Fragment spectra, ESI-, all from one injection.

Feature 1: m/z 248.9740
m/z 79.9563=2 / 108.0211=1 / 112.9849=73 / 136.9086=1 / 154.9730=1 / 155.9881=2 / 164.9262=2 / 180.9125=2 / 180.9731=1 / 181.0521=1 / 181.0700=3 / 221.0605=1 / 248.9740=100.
Reads as inorganic or metal-containing ion. This scan alone may not settle the call. The spectrum may be mixed. Elutes at 63 s. Collision energy 25.

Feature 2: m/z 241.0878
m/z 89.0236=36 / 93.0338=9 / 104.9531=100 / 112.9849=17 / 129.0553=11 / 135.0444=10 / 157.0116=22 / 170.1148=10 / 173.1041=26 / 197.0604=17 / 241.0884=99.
Tentative composition C15H13O3-. The spectrum may be mixed. Elutes at 64 s. Collision energy 25.

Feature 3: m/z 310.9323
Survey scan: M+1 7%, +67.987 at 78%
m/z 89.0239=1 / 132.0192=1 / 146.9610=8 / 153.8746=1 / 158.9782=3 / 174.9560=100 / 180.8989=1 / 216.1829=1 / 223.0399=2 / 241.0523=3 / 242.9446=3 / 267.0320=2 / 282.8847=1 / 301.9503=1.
Reads as inorganic or metal-containing ion. Elutes at 64 s. Collision energy 25.

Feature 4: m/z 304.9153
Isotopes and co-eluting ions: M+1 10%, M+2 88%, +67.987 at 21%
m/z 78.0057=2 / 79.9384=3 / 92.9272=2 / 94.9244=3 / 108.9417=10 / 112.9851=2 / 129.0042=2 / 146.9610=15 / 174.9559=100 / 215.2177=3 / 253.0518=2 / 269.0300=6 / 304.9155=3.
Reads as inorganic or metal-containing ion. Elutes at 64 s. Collision energy 25.

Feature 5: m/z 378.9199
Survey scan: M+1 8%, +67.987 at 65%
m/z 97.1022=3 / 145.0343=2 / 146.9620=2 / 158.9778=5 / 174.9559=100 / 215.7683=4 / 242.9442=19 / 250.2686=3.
Reads as inorganic or metal-containing ion. Elutes at 64 s. Collision energy 25.

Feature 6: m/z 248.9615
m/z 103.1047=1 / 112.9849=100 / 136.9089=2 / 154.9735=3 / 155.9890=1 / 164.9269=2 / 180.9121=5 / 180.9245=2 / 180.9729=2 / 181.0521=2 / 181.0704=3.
Reads as inorganic or metal-containing ion. This scan alone may not settle the call. The spectrum may be mixed. Elutes at 65 s. Collision energy 25.

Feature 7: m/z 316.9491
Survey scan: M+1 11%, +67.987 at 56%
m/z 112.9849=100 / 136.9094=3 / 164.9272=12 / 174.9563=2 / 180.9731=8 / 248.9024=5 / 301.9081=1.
Reads as inorganic or metal-containing ion. Elutes at 66 s. Collision energy 25.

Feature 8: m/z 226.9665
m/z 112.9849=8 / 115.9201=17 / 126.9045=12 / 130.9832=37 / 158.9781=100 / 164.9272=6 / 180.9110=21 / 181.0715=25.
Reads as inorganic or metal-containing ion. The spectrum may be mixed. Elutes at 67 s. Collision energy 25.

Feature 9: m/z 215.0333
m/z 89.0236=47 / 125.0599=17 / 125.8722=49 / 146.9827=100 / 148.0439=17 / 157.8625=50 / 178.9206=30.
Reads as inorganic or metal-containing ion. Elutes at 67 s. Collision energy 25.

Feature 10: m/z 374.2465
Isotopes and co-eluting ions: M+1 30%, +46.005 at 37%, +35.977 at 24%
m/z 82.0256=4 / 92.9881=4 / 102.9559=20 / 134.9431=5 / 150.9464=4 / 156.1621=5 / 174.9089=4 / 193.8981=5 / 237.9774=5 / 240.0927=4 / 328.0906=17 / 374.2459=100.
Tentative composition C21H32N3O3-. This ion alone may not settle the call. Elutes at 68 s. Collision energy 25.

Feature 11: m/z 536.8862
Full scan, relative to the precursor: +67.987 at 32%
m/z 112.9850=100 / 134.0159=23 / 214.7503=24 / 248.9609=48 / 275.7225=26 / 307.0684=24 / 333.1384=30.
Reads as inorganic or metal-containing ion. Elutes at 69 s. Collision energy 25.

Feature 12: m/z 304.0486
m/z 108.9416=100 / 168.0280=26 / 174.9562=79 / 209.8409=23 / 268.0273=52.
Reads as inorganic or metal-containing ion. Elutes at 69 s. Collision energy 25.

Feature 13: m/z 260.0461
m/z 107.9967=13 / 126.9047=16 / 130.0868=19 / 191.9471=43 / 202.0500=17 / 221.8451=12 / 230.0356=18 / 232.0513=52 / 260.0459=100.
Neutral losses: CO to 232.0513, CH2O to 230.0356. Elutes at 70 s. Collision energy 25.

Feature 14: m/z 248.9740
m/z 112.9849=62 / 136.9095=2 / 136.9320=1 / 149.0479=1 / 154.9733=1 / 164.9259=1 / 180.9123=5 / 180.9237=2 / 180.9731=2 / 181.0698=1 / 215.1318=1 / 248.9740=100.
Reads as inorganic or metal-containing ion. This scan alone may not settle the call. The spectrum may be mixed. Elutes at 71 s. Collision energy 25.

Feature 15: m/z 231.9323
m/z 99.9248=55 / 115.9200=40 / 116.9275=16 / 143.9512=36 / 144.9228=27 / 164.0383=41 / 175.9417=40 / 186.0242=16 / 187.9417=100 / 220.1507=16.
Reads as inorganic or metal-containing ion. Elutes at 71 s. Collision energy 25.

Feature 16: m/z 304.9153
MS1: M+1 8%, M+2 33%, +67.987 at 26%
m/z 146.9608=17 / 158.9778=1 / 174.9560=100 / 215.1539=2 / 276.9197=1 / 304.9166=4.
Reads as inorganic or metal-containing ion. This scan alone may not settle the call. Elutes at 72 s. Collision energy 25.

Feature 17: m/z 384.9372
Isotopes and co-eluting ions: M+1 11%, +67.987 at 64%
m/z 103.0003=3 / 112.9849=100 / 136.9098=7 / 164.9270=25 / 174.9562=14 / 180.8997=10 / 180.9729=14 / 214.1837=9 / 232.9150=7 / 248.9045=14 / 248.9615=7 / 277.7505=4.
Reads as inorganic or metal-containing ion. Elutes at 72 s. Collision energy 25.

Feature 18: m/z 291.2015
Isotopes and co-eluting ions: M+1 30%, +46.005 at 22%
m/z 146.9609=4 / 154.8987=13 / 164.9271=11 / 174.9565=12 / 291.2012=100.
Reads as inorganic or metal-containing ion. Elutes at 72 s. Collision energy 25.

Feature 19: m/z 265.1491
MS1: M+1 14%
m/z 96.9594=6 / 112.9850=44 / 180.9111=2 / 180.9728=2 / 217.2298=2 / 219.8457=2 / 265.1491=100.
Tentative composition C12H25O4S-. Elutes at 73 s. Collision energy 25.

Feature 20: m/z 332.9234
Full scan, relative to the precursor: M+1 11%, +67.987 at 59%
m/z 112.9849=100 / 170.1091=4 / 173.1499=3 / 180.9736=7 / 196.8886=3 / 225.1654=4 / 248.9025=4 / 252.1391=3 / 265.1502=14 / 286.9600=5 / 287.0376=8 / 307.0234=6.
Reads as inorganic or metal-containing ion. This scan alone may not settle the call. Elutes at 73 s. Collision energy 25.

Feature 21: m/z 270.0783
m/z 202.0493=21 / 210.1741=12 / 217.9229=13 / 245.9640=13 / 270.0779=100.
Tentative composition C15H12NO4-. Elutes at 73 s. Collision energy 25.

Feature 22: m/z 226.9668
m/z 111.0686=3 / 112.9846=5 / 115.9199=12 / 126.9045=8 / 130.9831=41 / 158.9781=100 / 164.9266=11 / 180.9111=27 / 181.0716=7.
Reads as inorganic or metal-containing ion. The spectrum may be mixed. Elutes at 74 s. Collision energy 25.

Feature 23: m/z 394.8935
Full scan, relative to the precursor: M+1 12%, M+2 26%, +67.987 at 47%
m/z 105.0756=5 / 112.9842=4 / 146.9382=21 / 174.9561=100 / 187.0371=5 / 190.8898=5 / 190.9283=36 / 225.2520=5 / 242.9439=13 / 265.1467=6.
Reads as inorganic or metal-containing ion. Elutes at 75 s. Collision energy 25.

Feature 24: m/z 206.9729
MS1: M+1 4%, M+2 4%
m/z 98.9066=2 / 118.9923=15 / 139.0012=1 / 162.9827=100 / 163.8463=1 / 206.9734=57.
Reads as inorganic or metal-containing ion. Elutes at 77 s. Collision energy 25.

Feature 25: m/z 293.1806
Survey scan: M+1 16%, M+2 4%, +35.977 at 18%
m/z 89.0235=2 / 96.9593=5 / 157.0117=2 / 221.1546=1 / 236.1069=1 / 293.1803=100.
The ion is C14H29O4S-. This scan alone may not settle the call. Elutes at 77 s. Collision energy 25.

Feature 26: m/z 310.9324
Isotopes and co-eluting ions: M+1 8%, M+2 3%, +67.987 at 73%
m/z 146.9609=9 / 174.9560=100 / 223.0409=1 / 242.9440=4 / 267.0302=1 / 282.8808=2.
Reads as inorganic or metal-containing ion. Elutes at 77 s. Collision energy 25.

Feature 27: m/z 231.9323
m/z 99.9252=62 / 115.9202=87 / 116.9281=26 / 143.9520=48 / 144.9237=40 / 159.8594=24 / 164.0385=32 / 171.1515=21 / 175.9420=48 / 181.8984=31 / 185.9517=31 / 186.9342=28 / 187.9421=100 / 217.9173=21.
Reads as inorganic or metal-containing ion. Elutes at 79 s. Collision energy 25.

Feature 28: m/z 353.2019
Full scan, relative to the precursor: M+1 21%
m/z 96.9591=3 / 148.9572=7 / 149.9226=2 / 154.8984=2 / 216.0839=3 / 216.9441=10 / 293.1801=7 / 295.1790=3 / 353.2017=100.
Tentative composition C16H33O6S-. This ion alone may not settle the call. Elutes at 79 s. Collision energy 25.

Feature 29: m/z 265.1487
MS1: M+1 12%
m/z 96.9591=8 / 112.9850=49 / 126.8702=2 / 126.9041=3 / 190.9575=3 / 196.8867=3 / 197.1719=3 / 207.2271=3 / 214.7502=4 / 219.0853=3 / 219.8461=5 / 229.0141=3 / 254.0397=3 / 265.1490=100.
Tentative composition C12H25O4S-. Elutes at 79 s. Collision energy 25.

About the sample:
Sample origin: Homo sapiens
Mass spectrometer: ABI Sciex 6600 TripleTOF
Study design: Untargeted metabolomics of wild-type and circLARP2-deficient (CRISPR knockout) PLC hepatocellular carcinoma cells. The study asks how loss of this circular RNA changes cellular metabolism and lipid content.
Run details: material: Cultured cells; genotype: wild type; strain: PLC/PRF/5 (PLC) hepatocellular carcinoma cell line; chromatography: HILIC; ACQUITY UPLC BEH Amide (100 x 2.1mm,1.7um)
Data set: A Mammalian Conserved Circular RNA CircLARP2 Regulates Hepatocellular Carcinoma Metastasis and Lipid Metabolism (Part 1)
